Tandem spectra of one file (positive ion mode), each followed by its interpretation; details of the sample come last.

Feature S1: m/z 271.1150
271.115:100(C11H20NaO6+ precursor)  253.155:5  253.128:9  235.118:4(C10H19O6+ (loss of CHNa))  207.125:7  192.911:3  133.086:12(C6H13O3+)  131.070:9(C6H11O3+)  121.086:4  114.091:30  103.039:21(C4H7O3+)  89.060:19(C4H9O2+)  87.044:17(C4H7O2+)  84.960:6
Interpretation: Likely formula C11H20O6 ([M+Na]+, ion C11H20NaO6+). A better scan would help confirm this. Elutes at 1.1 min.

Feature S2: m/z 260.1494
242.993:19  237.908:57  225.113:17(C12H17O4+ (loss of H2O + NH3))  207.103:20(C12H15O3+ (loss of 2 H2O + NH3))  143.107:42(C8H15O2+)  125.097:45(C8H13O+)  123.081:22(C8H11O+)  118.086:24(C5H12NO2+)  113.060:19(C6H9O2+)  99.044:20(C5H7O2+)  97.065:18(C6H9O+)  95.049:23(C6H7O+)  84.960:18  74.097:100(C4H12N+)
Interpretation: Ion formula probably C12H22NO5+. Elutes at 0.9 min.

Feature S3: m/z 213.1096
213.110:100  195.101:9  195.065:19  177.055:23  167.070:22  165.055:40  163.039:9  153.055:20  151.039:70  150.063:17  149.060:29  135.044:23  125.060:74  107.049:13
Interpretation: Ion formula probably C9H18NaO4+. The call may need more than this one scan. Some main peaks are unassigned, so the spectrum may be mixed. Elutes at 1.0 min.

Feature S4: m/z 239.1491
239.149:8(C10H23O6+ precursor)  195.123:6(C8H19O5+ (loss of C2H4O))  177.113:5(C8H17O4+ (loss of C2H6O2))  164.079:5  163.076:38  149.060:4  133.086:38(C6H13O3+)  105.034:42(C7H5O+)  90.063:5  89.060:100(C4H9O2+)  59.050:18(C3H7O+)
Interpretation: [M+H]+ of C10H22O6; probably pentaethylene glycol, OCCOCCOCCOCCOCCO or a near isomer. Class: Organooxygen compounds. Elutes at 1.0 min.
Chance of each structure for C10H22O6 [M+H]+: 0.45 pentaethylene glycol, OCCOCCOCCOCCOCCO | 0.55 something else

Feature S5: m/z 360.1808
199.061:26(C9H11O5+)  181.050:5(C9H9O4+)  164.079:6  163.075:100(C10H11O2+)  155.070:29(C8H11O3+)  149.060:20(C9H9O2+)  140.047:24(C7H8O3+•)  123.044:5(C7H7O2+)  105.033:45(C7H5O+)  85.029:4(C4H5O2+)
Interpretation: Ion formula probably C20H26NO5+. Elutes at 1.1 min.
Chance of each structure for C20H22O5 [M+NH4]+: 0.31 Di(propylene glycol) dibenzoate, CC(COCC(C)OC(=O)c1ccccc1)OC(=O)c1ccccc1 | 0.10 2-(2-benzoyloxypropoxy)propyl benzoate, CC(COC(=O)c1ccccc1)OCC(C)OC(=O)c1ccccc1 | 0.09 3-(3-benzoyloxypropoxy)propyl benzoate, O=C(OCCCOCCCOC(=O)c1ccccc1)c1ccccc1 | 0.04 2-(1-benzoyloxypropan-2-yloxy)propyl benzoate, CC(COC(=O)c1ccccc1)OC(C)COC(=O)c1ccccc1 | 0.46 something else

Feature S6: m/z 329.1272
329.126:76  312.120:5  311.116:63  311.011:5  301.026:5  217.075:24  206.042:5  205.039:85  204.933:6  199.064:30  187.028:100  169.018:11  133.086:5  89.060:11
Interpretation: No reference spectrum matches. Ranked ion formulas (unconfirmed): C13H21N4O4S+ (78% of fragment height). Precursor loses H2O to 311.116. Small ions: 89.060 C4H9O2+. Elutes at 1.1 min.

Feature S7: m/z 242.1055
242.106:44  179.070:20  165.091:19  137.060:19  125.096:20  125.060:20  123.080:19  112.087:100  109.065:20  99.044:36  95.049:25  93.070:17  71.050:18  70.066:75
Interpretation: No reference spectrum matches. No confident formula. Small ions: 93.070 C7H9+, 71.050 C4H7O+, 70.066 C4H8N+. Often a marker: 70.066 (proline immonium); isomers are possible. Elutes at 1.0 min.

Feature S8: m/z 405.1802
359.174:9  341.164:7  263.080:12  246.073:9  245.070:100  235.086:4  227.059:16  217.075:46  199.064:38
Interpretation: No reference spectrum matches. Ranked ion formulas (unconfirmed): C16H29N4O6S+ (97% of fragment height). Elutes at 1.0 min.

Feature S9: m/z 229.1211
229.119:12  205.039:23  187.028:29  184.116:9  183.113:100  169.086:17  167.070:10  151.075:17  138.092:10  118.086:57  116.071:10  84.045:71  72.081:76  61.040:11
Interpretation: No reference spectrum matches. No confident formula. Precursor loses C6H6 to 151.075. Small ions: 72.081 C4H10N+. Elutes at 1.0 min.

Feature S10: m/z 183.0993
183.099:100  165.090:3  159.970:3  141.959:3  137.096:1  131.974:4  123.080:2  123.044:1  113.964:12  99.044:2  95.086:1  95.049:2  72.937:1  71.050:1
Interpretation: Ion formula probably C6H11N6O+. A better scan would help confirm this. Elutes at 1.1 min.

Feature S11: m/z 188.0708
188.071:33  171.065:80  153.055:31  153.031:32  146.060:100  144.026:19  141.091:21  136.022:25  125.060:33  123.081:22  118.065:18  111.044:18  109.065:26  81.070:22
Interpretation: Ion formula probably C11H10NO2+. Elutes at 1.0 min.

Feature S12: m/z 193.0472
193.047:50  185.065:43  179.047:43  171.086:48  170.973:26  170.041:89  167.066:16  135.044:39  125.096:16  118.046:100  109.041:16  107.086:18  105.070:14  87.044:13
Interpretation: Composition C8H10NaO4+; not identified further. Another ion of the same compound would help confirm this. Some main peaks are unassigned, so the spectrum may be mixed. Elutes at 1.0 min.

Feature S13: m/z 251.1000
251.101:100(C10H16N2NaO4+ precursor)  205.038:12  197.118:2  187.028:15  183.099:18(C8H16NaO3+ (loss of C2N2O))  179.107:2  171.086:4  165.068:3  143.107:3(C8H15O2+)  137.046:3(C7H7NO2+•)  125.096:9(C8H13O+)  113.060:3(C6H9O2+)  109.065:2(C7H9O+)  107.086:6(C8H11+)
Interpretation: Likely formula C10H16N2O4 ([M+Na]+, ion C10H16N2NaO4+). Class: Carboxylic acids and derivatives. Another ion of the same compound would help confirm this. Elutes at 1.0 min.

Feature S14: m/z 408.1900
229.107:8(C11H17O5+)  225.110:4  211.097:18(C11H15O4+)  193.086:4(C11H13O3+)  168.074:11  167.070:100(C9H11O3+)
Interpretation: [M+NH4]+ of C17H26O10; a weak lead is COc1cc(CC(O)CO)cc(OC)c1OC1OC(CO)C(O)C(O)C1O or something close to it. Elutes at 1.0 min.
Chance of each structure for C17H26O10 [M+NH4]+: 0.53 COc1cc(CC(O)CO)cc(OC)c1OC1OC(CO)C(O)C(O)C1O | 0.10 Todatriol glucoside, COc1cc(CC(O)COC2OC(CO)C(O)C(O)C2O)cc(O)c1OC | 0.06 COc1cc(CC(O)COC2OC(CO)C(O)C(O)C2O)cc(OC)c1O | 0.31 something else

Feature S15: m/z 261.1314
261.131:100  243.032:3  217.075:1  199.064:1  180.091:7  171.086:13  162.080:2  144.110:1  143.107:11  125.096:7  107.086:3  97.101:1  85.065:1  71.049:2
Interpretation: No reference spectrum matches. No confident formula. Small ions: 107.086 C8H11+, 97.101 C7H13+. Elutes at 1.0 min.

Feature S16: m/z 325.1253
325.126:100(C14H22NaO7+ precursor)  267.084:8(C11H16NaO6+ (loss of C3H6O))  265.103:13(C12H18NaO5+ (loss of C2H4O2))  196.853:6  161.212:6  125.097:6(C8H13O+)  99.081:8(C6H11O+)  87.044:24(C4H7O2+)  64.978:6  62.962:5
Interpretation: Ion formula probably C14H22NaO7+. Elutes at 0.8 min.
Chance of each structure for C14H22O7 [M+Na]+: 0.27 CC(=O)OC1OC(C2COC(C)(C)O2)C2OC(C)(C)OC12 | 0.11 CC(=O)OC1OC2COC(C)(C)OC2C2OC(C)(C)OC12 | 0.09 CC(=O)OC1C(C2COC(C)(C)O2)OC2OC(C)(C)OC21 | 0.08 CC(=O)OCC1OC2OC(C)(C)OC2C2OC(C)(C)OC12 | 0.04 CC(=O)OC1COC2OC(C)(C)OC2C2OC(C)(C)OC12 | 0.41 something else

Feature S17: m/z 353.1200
353.121:100(C15H22NaO8+ precursor)  217.077:3  212.251:3  183.099:26(C8H16NaO3+)  140.068:12
Interpretation: Ion formula probably C15H22NaO8+. A better scan would help confirm this. Elutes at 1.0 min.

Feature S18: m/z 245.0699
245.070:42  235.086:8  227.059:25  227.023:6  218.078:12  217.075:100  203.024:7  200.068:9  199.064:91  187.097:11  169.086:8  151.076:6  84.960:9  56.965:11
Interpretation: Reads as metal adduct ion. Elutes at 0.9 min.

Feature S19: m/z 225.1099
225.110:100(C10H18NaO4+ precursor)  207.138:2  207.099:6(C10H16NaO3+ (loss of H2O))  200.973:2  184.969:2  184.103:2  183.099:18(C8H16NaO3+ (loss of C2H2O))  177.956:3  165.055:2  155.975:3  125.060:2(C7H9O2+)  114.066:2  111.081:2(C7H11O+)  90.948:2
Interpretation: Likely formula C10H18O4 ([M+Na]+, ion C10H18NaO4+). A better scan would help confirm this. Elutes at 1.1 min.

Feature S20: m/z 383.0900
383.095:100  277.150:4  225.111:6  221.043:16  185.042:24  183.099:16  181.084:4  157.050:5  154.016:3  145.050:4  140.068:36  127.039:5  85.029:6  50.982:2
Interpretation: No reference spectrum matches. No confident formula. Small ions: 127.039 C6H7O3+, 85.029 C4H5O2+. Elutes at 1.1 min.

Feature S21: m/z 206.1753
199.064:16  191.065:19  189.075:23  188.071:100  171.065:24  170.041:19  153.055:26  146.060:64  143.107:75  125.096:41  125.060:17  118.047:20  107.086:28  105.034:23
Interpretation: Composition C10H24NO3+; not identified further. A better scan would help confirm this. Some main peaks are unassigned, so the spectrum may be mixed. Elutes at 1.0 min.

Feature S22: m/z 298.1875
281.134:10  253.129:17(C10H21O7+ (loss of C2H7N))  237.122:9  232.927:7  207.122:8(C9H19O5+ (loss of C3H9NO2))  183.066:13  170.057:11  136.062:23  133.086:6(C6H13O3+)  114.091:100  103.039:14(C4H7O3+)  89.060:7(C4H9O2+)  87.044:14(C4H7O2+)  70.065:6
Interpretation: Ion formula probably C12H28NO7+. A better scan would help confirm this. Elutes at 1.1 min.

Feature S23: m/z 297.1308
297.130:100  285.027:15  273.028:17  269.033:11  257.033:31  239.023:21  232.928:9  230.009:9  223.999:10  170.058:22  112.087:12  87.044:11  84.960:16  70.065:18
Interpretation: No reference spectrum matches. No confident formula. Small ions: 87.044 C4H7O2+, 70.065 C4H8N+. Often a marker: 70.065 (proline immonium); isomers are possible. Elutes at 0.9 min.

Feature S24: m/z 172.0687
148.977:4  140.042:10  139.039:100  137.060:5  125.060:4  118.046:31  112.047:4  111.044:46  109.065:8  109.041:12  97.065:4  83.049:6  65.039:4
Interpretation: Likely formula C8H10O4 ([M+H]+, ion C8H11O4+). The selected precursor is its M+1 isotope peak. Elutes at 1.0 min.

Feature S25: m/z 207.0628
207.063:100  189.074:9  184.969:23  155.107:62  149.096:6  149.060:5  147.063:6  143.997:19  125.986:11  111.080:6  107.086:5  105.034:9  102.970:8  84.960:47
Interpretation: Composition C9H12NaO4+; not identified further. Another ion of the same compound would help confirm this. Some main peaks are unassigned, so the spectrum may be mixed. Elutes at 1.1 min.

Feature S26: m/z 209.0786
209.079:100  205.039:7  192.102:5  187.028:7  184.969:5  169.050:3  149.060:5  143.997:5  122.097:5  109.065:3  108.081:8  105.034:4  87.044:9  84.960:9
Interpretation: Composition C9H14NaO4+; not identified further. Another ion of the same compound would help confirm this. Elutes at 1.0 min.

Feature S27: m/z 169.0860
169.086:22(C9H13O3+ precursor)  151.076:31(C9H11O2+ (loss of H2O))  141.091:100(C8H13O2+ (loss of CO))  141.055:46(C7H9O3+ (loss of C2H4))  137.024:67  127.039:30(C6H7O3+ (loss of C3H6))  123.081:66(C8H11O+ (loss of CH2O2))  111.044:22(C6H7O2+ (loss of C3H6O))  109.065:73(C7H9O+ (loss of C2H4O2))  109.028:19(C6H5O2+ (loss of C3H8O))  99.081:25(C6H11O+ (loss of C3H2O2))  97.065:16(C6H9O+ (loss of C3H4O2))  95.086:36(C7H11+ (loss of C2H2O3))  81.070:44(C6H9+ (loss of C3H4O3))
Interpretation: Likely formula C9H12O3 ([M+H]+, ion C9H13O3+). Elutes at 0.8 min.
Chance of each structure for C9H12O3 [M+H]+: 0.05 Epoxyoxophorone, CC1(C)CC(=O)C2OC2(C)C1=O | 0.05 8-oxaspiro[4.5]decane-7,9-dione, O=C1CC2(CCCC2)CC(=O)O1 | 0.90 something else

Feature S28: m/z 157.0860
157.086:14(C8H13O3+ precursor)  139.075:20(C8H11O2+ (loss of H2O))  125.003:29  111.081:17(C7H11O+ (loss of CH2O2))  106.992:16  98.068:8  98.060:6  97.065:100(C6H9O+ (loss of C2H4O2))  97.008:9  87.044:4(C4H7O2+ (loss of C4H6O))  55.018:6(C3H3O+)
Interpretation: Likely formula C8H12O3 ([M+H]+, ion C8H13O3+). Elutes at 0.9 min.
Chance of each structure for C8H12O3 [M+H]+: 0.14 6-(2-oxopropyl)oxan-2-one, CC(=O)CC1CCCC(=O)O1 | 0.08 5-butanoyloxolan-2-one, CCCC(=O)C1CCC(=O)O1 | 0.04 3-(3-oxobutyl)oxolan-2-one, CC(=O)CCC1CCOC1=O | 0.74 something else

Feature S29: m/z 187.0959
169.086:29(C9H13O3+ (loss of H2O))  151.076:14(C9H11O2+ (loss of 2 H2O))  142.095:11  141.091:100(C8H13O2+ (loss of CH2O2))  127.075:40(C7H11O2+ (loss of C2H4O2))  126.091:31  123.081:35(C8H11O+ (loss of CH2O2 + H2O))  109.065:37(C7H9O+ (loss of C2H6O3))  99.081:52(C6H11O+ (loss of C3H4O3))  98.097:8  97.065:8(C6H9O+ (loss of C3H6O3))  95.086:16(C7H11+ (loss of C2H4O4))  83.086:6(C6H11+)  81.070:66(C6H9+)
Interpretation: Likely formula C9H14O4 ([M+H]+, ion C9H15O4+). A better scan would help confirm this. Elutes at 0.9 min.

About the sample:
Organism: Homo sapiens
MS platform: Q Exactive
Study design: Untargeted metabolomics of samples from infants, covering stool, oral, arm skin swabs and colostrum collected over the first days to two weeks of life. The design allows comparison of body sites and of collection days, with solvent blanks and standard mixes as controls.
This injection: time: day 7; extract: ethanol-water (9:1); material: oral cavity swab; method: C18 reverse phase, positive ESI, Q Exactive
